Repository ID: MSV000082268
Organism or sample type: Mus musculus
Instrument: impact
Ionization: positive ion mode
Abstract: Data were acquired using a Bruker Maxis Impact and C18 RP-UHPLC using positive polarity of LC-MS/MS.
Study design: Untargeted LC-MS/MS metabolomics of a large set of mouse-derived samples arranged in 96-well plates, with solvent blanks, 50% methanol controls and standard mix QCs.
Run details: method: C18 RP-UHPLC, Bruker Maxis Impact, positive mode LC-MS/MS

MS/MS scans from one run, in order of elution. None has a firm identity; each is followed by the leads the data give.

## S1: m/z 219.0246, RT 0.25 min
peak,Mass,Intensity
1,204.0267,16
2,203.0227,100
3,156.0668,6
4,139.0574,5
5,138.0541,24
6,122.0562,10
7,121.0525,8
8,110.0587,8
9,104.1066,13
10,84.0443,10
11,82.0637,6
Unassigned.

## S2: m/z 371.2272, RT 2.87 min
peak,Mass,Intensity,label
1,326.2437,8,
2,325.2206,14,C16H29N4O3+ (loss of CH2O2)
3,324.2253,81,
4,181.0955,6,C9H13N2O2+
5,166.0553,6,
6,157.0781,7,
7,156.0755,76,C6H10N3O2+
8,137.0754,6,
9,136.0746,8,C8H10NO+
10,129.1003,9,C6H13N2O+
11,120.0815,7,
12,112.0836,9,
13,111.0732,8,
14,110.0704,100,C5H8N3+
15,95.0597,7,C5H7N2+
16,83.0587,7,C4H7N2+
Tentative composition C17H31N4O5+. This ion alone may not settle the call. Estimated probability 0.66.

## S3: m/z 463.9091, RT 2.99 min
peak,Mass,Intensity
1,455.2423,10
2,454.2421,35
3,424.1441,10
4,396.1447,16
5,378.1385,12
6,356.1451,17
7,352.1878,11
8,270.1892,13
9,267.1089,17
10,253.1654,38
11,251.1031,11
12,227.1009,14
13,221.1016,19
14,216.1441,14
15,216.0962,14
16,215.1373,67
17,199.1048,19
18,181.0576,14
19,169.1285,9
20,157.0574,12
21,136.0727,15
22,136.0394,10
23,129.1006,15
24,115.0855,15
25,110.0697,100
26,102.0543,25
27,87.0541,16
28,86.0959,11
By mass alone: 115.0855 C5H11N2O+, 102.0543 C4H8NO2+, 87.0541 C3H7N2O+, 86.0959 C5H12N+.

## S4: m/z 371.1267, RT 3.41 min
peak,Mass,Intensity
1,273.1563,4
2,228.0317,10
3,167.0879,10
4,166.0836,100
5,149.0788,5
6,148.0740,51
Ranked ion formulas (unconfirmed): C16H23N2O6S+, score 0.29.

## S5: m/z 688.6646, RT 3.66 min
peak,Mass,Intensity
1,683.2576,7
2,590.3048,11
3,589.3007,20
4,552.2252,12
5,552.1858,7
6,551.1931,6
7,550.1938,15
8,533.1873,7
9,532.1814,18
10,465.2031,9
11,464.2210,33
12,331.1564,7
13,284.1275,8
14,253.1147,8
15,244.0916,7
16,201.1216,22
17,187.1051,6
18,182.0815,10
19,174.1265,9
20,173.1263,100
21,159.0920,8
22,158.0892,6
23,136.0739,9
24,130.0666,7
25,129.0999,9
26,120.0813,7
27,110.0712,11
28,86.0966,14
By mass alone: 174.1265 C12H16N+, 86.0966 C5H12N+.

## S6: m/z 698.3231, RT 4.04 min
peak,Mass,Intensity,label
1,698.3210,76,C35H48N5O8S+ precursor
2,577.2703,4,
3,576.2487,8,
4,575.2516,15,
5,574.2462,21,
6,573.2376,29,
7,554.2502,7,
8,452.1698,13,
9,451.1738,39,
10,450.1692,100,
11,410.1737,6,
12,408.1623,4,
13,303.1682,7,C17H23N2O3+
14,301.1534,9,
15,129.1019,5,C6H13N2O+
Ion C35H48N5O8S+, likely [M+H]+ of C35H47N5O8S; structure open. Estimated probability 0.73.
Ranked candidates for C35H47N5O8S [M+H]+: C=CC1=C(C)C(Cc2[nH]c(Cc3[nH]c(CC4NC(=O)C(CC)=C4C)c(C)c3CCC(=O)O)c(CCC(=O)NCCS(=O)(=O)O)c2C)NC1=O (in silico), p=15% | something else, p=85%

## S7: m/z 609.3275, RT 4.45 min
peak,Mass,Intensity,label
1,484.2468,9,C31H34NO4+
2,317.1420,6,C12H21N4O6+
3,304.1719,9,
4,303.1689,50,C17H23N2O3+
5,182.0802,5,C9H12NO3+
6,181.1040,12,
7,180.1001,100,C10H14NO2+
8,164.0681,5,
9,124.0737,7,C7H10NO+
Ion C33H45N4O7+, likely [M+H]+ of C33H44N4O7; structure open. Likely class: Tetrapyrroles and derivatives. Estimated probability 0.86.
Ranked candidates for C33H44N4O7 [M+H]+: CCC1=C(C)C(Cc2[nH]c(Cc3[nH]c(CC4NC(=O)C(C)=C4CCO)c(C)c3CCC(=O)O)c(CCC(=O)O)c2C)NC1=O, p=30% | CC=C1C(=O)NC(Cc2[nH]c(Cc3[nH]c(=CC4NC(=O)C(C)C4CC)c(=CO)c3CCC(=O)O)c(CCC(=O)O)c2C)C1C, p=4% | CCC1C(=O)NC(Cc2[nH]c(Cc3[nH]c(C=C4NC(=O)C(C)C4CC)c(C)c3CCC(=O)O)c(CCC(=O)O)c2C)C1=CO, p=4% | something else, p=62%
